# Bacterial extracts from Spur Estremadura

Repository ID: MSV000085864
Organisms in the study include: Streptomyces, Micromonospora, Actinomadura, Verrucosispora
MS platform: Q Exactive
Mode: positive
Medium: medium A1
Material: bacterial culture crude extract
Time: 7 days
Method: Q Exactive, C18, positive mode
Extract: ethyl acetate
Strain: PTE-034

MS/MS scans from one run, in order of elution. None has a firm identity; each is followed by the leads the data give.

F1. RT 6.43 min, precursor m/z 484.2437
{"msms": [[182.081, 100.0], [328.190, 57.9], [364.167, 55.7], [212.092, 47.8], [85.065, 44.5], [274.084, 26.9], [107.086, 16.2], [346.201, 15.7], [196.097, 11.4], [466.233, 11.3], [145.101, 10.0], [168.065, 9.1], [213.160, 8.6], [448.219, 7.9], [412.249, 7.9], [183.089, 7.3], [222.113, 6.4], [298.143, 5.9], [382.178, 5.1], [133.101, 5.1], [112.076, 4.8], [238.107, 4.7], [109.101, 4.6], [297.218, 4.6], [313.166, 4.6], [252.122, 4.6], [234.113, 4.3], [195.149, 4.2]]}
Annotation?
Losses from the precursor: H2O to 466.233. Small ions: 145.101 C11H13+, 133.101 C10H13+, 107.086 C8H11+, 85.065 C5H9O+. Formula candidates: C26H34N3O6+ 0.23.

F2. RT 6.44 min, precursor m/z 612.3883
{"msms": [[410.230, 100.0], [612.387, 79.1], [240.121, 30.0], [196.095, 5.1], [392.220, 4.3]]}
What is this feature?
Formula candidates: C36H54NO7+ 0.08.

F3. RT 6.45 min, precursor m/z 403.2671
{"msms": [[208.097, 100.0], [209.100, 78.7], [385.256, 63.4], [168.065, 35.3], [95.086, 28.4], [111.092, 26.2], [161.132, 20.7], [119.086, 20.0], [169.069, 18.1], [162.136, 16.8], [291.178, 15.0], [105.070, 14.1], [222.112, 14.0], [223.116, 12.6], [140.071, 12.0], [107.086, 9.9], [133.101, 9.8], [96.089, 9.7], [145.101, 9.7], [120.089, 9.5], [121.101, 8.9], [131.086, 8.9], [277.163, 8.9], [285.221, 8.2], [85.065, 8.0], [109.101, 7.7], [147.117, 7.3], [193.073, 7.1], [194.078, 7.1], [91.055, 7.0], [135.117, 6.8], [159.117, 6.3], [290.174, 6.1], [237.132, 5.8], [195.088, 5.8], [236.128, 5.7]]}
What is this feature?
Ion C24H36NO4+, likely [M+H]+ of C24H35NO4; structure open. The selected precursor is its M+1 isotope peak.

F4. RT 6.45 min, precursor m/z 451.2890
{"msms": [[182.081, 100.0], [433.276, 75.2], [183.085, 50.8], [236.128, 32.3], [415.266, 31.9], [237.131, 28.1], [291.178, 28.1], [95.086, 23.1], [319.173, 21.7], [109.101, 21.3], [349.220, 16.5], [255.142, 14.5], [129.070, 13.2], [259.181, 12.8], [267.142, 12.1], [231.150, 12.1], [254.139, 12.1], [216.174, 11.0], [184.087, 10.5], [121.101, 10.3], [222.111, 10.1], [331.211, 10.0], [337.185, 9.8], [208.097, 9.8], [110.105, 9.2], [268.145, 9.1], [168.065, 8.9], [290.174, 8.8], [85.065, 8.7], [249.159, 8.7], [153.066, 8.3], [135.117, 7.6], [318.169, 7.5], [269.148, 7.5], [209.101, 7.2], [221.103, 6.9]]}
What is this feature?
Losses from the precursor: 2 H2O to 415.266. Small ions: 135.117 C10H15+, 129.070 C10H9+, 121.101 C9H13+, 109.101 C8H13+, 95.086 C7H11+, 85.065 C5H9O+.

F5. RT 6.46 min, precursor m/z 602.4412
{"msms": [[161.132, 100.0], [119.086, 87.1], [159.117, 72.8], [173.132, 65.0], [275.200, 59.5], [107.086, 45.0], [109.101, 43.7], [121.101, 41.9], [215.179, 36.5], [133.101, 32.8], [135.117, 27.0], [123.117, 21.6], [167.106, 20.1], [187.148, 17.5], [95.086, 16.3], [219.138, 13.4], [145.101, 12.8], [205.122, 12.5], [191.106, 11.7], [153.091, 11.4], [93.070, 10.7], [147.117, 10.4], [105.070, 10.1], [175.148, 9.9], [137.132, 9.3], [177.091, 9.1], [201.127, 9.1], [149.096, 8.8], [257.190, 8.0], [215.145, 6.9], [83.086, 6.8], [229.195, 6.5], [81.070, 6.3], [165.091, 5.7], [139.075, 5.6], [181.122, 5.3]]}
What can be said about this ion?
Ion C36H60NO6+, likely [M+NH4]+ of C36H56O6; structure open.
Peaks: m/z 81.070 C6H9+; m/z 83.086 C6H11+; m/z 93.070 C7H9+; m/z 95.086 C7H11+; m/z 105.070 C8H9+; m/z 107.086 C8H11+; m/z 109.101 C8H13+; m/z 119.086 C9H11+; m/z 121.101 C9H13+; m/z 123.117 C9H15+; m/z 133.101 C10H13+; m/z 135.117 C10H15+; m/z 137.132 C10H17+; m/z 139.075 C8H11O2+; m/z 145.101 C11H13+; m/z 147.117 C11H15+; m/z 149.096 C10H13O+; m/z 153.091 C9H13O2+; m/z 159.117 C12H15+; m/z 161.132 C12H17+; m/z 165.091 C10H13O2+; m/z 167.106 C10H15O2+; m/z 173.132 C13H17+; m/z 175.148 C13H19+; m/z 177.091 C11H13O2+; m/z 181.122 C11H17O2+; m/z 187.148 C14H19+; m/z 191.106 C12H15O2+; m/z 201.127 C14H17O+; m/z 205.122 C13H17O2+; m/z 215.179 C16H23+; m/z 219.138 C14H19O2+; m/z 229.195 C17H25+; m/z 257.190 C18H25O+; m/z 275.200 C18H27O2+

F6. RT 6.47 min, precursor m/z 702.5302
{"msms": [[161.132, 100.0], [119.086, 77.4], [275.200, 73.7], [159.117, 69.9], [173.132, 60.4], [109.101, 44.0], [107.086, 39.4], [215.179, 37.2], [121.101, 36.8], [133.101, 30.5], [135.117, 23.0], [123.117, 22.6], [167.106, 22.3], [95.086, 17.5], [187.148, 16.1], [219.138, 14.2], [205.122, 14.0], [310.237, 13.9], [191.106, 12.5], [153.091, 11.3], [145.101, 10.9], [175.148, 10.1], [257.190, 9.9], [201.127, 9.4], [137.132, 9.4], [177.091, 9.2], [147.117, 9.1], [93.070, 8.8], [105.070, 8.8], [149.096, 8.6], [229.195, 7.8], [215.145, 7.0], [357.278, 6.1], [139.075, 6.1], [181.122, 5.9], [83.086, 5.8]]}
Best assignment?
Tentative composition C42H72NO7+.
Peaks: m/z 83.086 C6H11+; m/z 93.070 C7H9+; m/z 95.086 C7H11+; m/z 105.070 C8H9+; m/z 107.086 C8H11+; m/z 109.101 C8H13+; m/z 119.086 C9H11+; m/z 121.101 C9H13+; m/z 123.117 C9H15+; m/z 133.101 C10H13+; m/z 135.117 C10H15+; m/z 137.132 C10H17+; m/z 139.075 C8H11O2+; m/z 145.101 C11H13+; m/z 147.117 C11H15+; m/z 149.096 C10H13O+; m/z 153.091 C9H13O2+; m/z 159.117 C12H15+; m/z 161.132 C12H17+; m/z 167.106 C10H15O2+; m/z 173.132 C13H17+; m/z 175.148 C13H19+; m/z 177.091 C11H13O2+; m/z 181.122 C11H17O2+; m/z 187.148 C14H19+; m/z 191.106 C12H15O2+; m/z 201.127 C14H17O+; m/z 205.122 C13H17O2+; m/z 215.179 C16H23+; m/z 219.138 C14H19O2+; m/z 229.195 C17H25+; m/z 257.190 C18H25O+; m/z 275.200 C18H27O2+; m/z 310.237 C18H32NO3+; m/z 357.278 C24H37O2+

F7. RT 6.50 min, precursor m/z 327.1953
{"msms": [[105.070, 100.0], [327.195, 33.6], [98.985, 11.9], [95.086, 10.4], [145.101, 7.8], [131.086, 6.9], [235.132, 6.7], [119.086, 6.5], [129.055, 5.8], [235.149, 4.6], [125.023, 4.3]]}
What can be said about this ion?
Ion C21H27O3+, likely [M+H]+ of C21H26O3; structure open.
Peaks: m/z 95.086 C7H11+; m/z 105.070 C8H9+; m/z 119.086 C9H11+; m/z 125.023 C6H5O3+; m/z 129.055 C6H9O3+; m/z 131.086 C10H11+; m/z 145.101 C11H13+; m/z 235.132 C14H19O3+ (C7H8 lost); m/z 235.149 C18H19+ (C3H8O3 lost); m/z 327.195 precursor

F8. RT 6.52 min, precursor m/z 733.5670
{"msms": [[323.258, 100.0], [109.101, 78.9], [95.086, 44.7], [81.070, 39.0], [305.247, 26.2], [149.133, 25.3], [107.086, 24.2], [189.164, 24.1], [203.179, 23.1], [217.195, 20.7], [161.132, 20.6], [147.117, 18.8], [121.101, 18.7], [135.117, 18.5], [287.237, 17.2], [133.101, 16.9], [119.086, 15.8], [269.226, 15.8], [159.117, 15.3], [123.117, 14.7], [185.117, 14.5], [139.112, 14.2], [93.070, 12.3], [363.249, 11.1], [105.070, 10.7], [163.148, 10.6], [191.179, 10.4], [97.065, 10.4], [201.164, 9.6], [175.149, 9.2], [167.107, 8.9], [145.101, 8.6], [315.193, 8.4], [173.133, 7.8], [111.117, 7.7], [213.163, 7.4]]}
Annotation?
Small ions: 173.133 C13H17+, 163.148 C12H19+, 161.132 C12H17+, 159.117 C12H15+, 149.133 C11H17+, 147.117 C11H15+, 145.101 C11H13+, 135.117 C10H15+, 133.101 C10H13+, 123.117 C9H15+, 121.101 C9H13+, 119.086 C9H11+, 111.117 C8H15+, 109.101 C8H13+, 107.086 C8H11+, 105.070 C8H9+, 97.065 C6H9O+, 95.086 C7H11+, 93.070 C7H9+, 81.070 C6H9+.
